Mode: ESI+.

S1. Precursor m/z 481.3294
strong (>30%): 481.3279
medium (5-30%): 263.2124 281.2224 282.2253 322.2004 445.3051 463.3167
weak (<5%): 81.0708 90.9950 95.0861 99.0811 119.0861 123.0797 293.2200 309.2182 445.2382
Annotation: Small ions: 119.0861 C9H11+, 99.0811 C6H11O+, 95.0861 C7H11+, 81.0708 C6H9+. RT 6.6 min.

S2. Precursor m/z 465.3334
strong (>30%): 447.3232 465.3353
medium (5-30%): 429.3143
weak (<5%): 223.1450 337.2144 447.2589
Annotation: Mass differences fit H2O to 447.3232, 2 H2O to 429.3143. Tentative formulas, best first: C26H45N2O5+ 0.80. If right, neutral C26H44N2O5, [M+H]+. Under C26H45N2O5+: fragment formulas: 447.3232 C26H43N2O4+, 429.3143 C26H41N2O3+, 223.1450 C12H19N2O2+. RT 6.6 min.

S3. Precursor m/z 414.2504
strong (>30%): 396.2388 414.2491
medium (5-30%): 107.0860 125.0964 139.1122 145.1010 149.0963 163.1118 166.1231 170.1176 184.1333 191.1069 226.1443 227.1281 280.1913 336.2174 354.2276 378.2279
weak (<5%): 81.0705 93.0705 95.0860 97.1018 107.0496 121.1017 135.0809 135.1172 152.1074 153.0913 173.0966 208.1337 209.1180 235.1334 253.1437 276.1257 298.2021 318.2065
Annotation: Tentative formulas, best first: C21H36NO7+ 0.87. If right, neutral C21H35NO7, [M+H]+. Under C21H36NO7+: peaks explained: 396.2388 C21H34NO6+, 378.2279 C21H32NO5+, 354.2276 C19H32NO5+, 336.2174 C19H30NO4+, 318.2065 C19H28NO3+, 298.2021 C16H28NO4+, 280.1913 C16H26NO3+, 253.1437 C14H21O4+, 235.1334 C14H19O3+, 227.1281 C12H19O4+, 226.1443 C12H20NO3+, 209.1180 C12H17O3+, 208.1337 C12H18NO2+, 191.1069 C12H15O2+, 184.1333 C10H18NO2+, 173.0966 C12H13O+, 170.1176 C9H16NO2+, 166.1231 C10H16NO+, 163.1118 C11H15O+, 153.0913 C9H13O2+, 152.1074 C9H14NO+, 149.0963 C10H13O+, 145.1010 C11H13+, 139.1122 C9H15O+, 135.1172 C10H15+, 135.0809 C9H11O+, 125.0964 C8H13O+, 121.1017 C9H13+, 107.0860 C8H11+, 107.0496 C7H7O+, 97.1018 C7H13+, 95.0860 C7H11+, 93.0705 C7H9+, 81.0705 C6H9+. RT 6.5 min.

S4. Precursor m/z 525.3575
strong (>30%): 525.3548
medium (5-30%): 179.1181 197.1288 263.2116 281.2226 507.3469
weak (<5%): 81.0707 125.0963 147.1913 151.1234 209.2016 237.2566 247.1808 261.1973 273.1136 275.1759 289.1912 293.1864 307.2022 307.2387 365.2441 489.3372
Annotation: Mass differences fit H2O to 507.3469, 2 H2O to 489.3372. Small ions: 151.1234 C9H15N2+, 81.0707 C6H9+. RT 6.6 min.

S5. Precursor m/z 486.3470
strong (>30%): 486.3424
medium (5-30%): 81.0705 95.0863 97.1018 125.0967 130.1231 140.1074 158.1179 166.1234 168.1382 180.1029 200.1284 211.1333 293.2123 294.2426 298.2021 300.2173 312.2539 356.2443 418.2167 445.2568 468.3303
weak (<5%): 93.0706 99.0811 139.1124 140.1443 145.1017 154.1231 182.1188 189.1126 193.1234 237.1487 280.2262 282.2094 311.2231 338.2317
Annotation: Small ions: 166.1234 C10H16NO+, 145.1017 C11H13+, 140.1443 C9H18N+, 139.1124 C9H15O+, 130.1231 C7H16NO+, 125.0967 C8H13O+, 99.0811 C6H11O+, 97.1018 C7H13+, 95.0863 C7H11+, 93.0706 C7H9+, 81.0705 C6H9+. RT 6.5 min.

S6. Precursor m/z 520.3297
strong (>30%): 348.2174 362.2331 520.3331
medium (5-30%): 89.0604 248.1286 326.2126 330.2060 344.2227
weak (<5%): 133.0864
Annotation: Small ions: 89.0604 C4H9O2+. Tentative formulas, best first: C29H46NO7+ 0.17. RT 6.5 min.

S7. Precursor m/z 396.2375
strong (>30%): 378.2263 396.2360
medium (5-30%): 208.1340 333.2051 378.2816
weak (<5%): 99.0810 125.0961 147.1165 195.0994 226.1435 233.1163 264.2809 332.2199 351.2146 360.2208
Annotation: Tentative formulas, best first: C19H35NNaO6+ 0.13. RT 6.6 min.

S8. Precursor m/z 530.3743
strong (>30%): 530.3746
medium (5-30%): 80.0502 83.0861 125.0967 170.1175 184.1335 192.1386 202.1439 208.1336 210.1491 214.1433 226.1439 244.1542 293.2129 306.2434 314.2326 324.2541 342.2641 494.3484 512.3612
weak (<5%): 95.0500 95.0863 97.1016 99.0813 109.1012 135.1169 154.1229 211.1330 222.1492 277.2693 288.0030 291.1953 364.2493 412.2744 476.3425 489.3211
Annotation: Mass differences fit 3 H2O to 476.3425. Small ions: 135.1169 C10H15+, 125.0967 C8H13O+, 109.1012 C8H13+, 99.0813 C6H11O+, 97.1016 C7H13+, 95.0863 C7H11+, 95.0500 C6H7O+, 83.0861 C6H11+, 80.0502 C5H6N+. RT 6.5 min.

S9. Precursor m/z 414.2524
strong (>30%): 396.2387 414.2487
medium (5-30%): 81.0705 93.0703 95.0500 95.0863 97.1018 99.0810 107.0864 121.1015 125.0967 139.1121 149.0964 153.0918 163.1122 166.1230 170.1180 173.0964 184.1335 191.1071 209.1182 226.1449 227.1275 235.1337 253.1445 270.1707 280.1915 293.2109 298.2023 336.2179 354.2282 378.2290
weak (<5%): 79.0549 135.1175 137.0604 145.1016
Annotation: Small ions: 145.1016 C11H13+, 135.1175 C10H15+, 125.0967 C8H13O+, 121.1015 C9H13+, 107.0864 C8H11+, 99.0810 C6H11O+, 97.1018 C7H13+, 95.0863 C7H11+, 95.0500 C6H7O+, 93.0703 C7H9+, 81.0705 C6H9+, 79.0549 C6H7+. RT 6.5 min.

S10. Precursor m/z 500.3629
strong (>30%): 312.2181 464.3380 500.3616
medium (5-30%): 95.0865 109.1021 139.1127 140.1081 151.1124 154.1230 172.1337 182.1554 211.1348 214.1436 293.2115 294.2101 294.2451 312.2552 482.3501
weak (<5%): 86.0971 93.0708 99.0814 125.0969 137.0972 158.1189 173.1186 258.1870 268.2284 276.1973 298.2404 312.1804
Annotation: Small ions: 151.1124 C10H15O+, 140.1081 C8H14NO+, 139.1127 C9H15O+, 109.1021 C8H13+, 95.0865 C7H11+. RT 6.5 min.

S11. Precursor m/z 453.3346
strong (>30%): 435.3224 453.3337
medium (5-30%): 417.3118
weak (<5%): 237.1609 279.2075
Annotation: Best ion formula, uncertain: C25H45N2O5+. RT 6.5 min.
Peaks:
- 237.1609 = C13H21N2O2+
- 279.2075 = C16H27N2O2+
- 417.3118 = C25H41N2O3+
- 435.3224 = C25H43N2O4+
- 453.3337 = precursor

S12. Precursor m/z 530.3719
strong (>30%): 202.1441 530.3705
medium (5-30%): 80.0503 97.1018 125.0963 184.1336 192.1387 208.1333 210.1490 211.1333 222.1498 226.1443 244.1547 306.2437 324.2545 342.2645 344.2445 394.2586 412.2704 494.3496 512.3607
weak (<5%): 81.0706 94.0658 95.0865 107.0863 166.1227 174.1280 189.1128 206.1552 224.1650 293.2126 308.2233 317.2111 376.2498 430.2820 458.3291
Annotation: Best ion formula, uncertain: C28H52NO8+. A better scan would help confirm this. RT 6.6 min.
Peaks:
- 80.0503 = C5H6N+
- 81.0706 = C6H9+
- 94.0658 = C6H8N+
- 95.0865 = C7H11+
- 97.1018 = C7H13+
- 107.0863 = C8H11+
- 125.0963 = C8H13O+
- 166.1227 = C10H16NO+
- 174.1280 = C12H16N+
- 184.1336 = C10H18NO2+
- 189.1128 = C9H17O4+
- 192.1387 = C12H18NO+
- 202.1441 = C10H20NO3+
- 206.1552 = C13H20NO+
- 208.1333 = C12H18NO2+
- 210.1490 = C12H20NO2+
- 211.1333 = C12H19O3+
- 222.1498 = C13H20NO2+
- 224.1650 = C13H22NO2+
- 226.1443 = C12H20NO3+
- 244.1547 = C12H22NO4+
- 293.2126 = C18H29O3+
- 306.2437 = C19H32NO2+
- 308.2233 = C18H30NO3+
- 324.2545 = C19H34NO3+
- 342.2645 = C19H36NO4+
- 344.2445 = C18H34NO5+
- 412.2704 = C22H38NO6+
- 430.2820 = C22H40NO7+
- 458.3291 = C28H44NO4+
- 494.3496 = C28H48NO6+
- 512.3607 = C28H50NO7+
- 530.3705 = precursor

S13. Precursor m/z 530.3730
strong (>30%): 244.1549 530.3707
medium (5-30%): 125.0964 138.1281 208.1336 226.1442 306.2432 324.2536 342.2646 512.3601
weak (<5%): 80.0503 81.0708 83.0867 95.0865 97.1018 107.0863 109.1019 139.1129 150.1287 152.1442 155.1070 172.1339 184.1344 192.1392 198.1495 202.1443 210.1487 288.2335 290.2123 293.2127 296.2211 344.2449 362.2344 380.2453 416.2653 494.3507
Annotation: Small ions: 172.1339 C9H18NO2+, 152.1442 C10H18N+, 150.1287 C10H16N+, 139.1129 C9H15O+, 138.1281 C9H16N+, 109.1019 C8H13+, 107.0863 C8H11+, 97.1018 C7H13+, 95.0865 C7H11+, 81.0708 C6H9+, 80.0503 C5H6N+. RT 6.7 min.

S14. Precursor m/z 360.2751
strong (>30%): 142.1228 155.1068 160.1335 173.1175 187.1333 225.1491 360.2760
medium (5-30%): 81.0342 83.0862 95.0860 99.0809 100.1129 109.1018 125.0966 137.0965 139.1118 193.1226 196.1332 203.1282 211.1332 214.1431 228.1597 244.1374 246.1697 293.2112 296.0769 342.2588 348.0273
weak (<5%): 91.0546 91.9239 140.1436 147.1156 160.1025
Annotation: Likely formula C19H37NO5 ([M+H]+, ion C19H38NO5+). Likely class: Fatty Acyls. RT 6.5 min.
Peaks:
- 81.0342 = C5H5O+
- 83.0862 = C6H11+
- 95.0860 = C7H11+
- 99.0809 = C6H11O+
- 100.1129 = C6H14N+
- 109.1018 = C8H13+
- 125.0966 = C8H13O+
- 137.0965 = C9H13O+
- 139.1118 = C9H15O+
- 142.1228 = C8H16NO+
- 155.1068 = C9H15O2+
- 160.1335 = C8H18NO2+
- 173.1175 = C9H17O3+
- 187.1333 = C10H19O3+
- 193.1226 = C12H17O2+
- 196.1332 = C11H18NO2+
- 203.1282 = C10H19O4+
- 228.1597 = C12H22NO3+
- 246.1697 = C12H24NO4+
- 293.2112 = C18H29O3+
- 360.2760 = precursor

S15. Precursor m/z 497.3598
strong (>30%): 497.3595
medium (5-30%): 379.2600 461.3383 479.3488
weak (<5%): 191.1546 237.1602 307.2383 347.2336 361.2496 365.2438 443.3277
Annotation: Best ion formula, uncertain: C27H49N2O6+. A better scan would help confirm this. RT 6.6 min.
Peaks:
- 191.1546 = C12H19N2+
- 237.1602 = C13H21N2O2+
- 365.2438 = C20H33N2O4+
- 379.2600 = C21H35N2O4+
- 443.3277 = C27H43N2O3+
- 461.3383 = C27H45N2O4+
- 479.3488 = C27H47N2O5+
- 497.3595 = precursor

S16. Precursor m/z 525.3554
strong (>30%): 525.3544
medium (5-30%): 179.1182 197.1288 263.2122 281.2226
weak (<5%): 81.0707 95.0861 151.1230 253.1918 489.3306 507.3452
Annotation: Mass differences fit H2O to 507.3452. Small ions: 151.1230 C9H15N2+. Tentative formulas, best first: C28H49N2O7+ 0.49; C29H45N6O3+ 0.09. RT 6.7 min.

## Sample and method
Organism: Mus musculus
MS platform: Q Exactive
Study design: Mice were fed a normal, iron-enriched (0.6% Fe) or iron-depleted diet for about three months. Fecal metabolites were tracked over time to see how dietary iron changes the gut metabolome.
Treatment: iron-enriched diet (0.6% Fe)
Extract: methanol-water (4:1)
Health: healthy
Method: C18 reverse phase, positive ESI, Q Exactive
Time: day 75
Material: feces
Project: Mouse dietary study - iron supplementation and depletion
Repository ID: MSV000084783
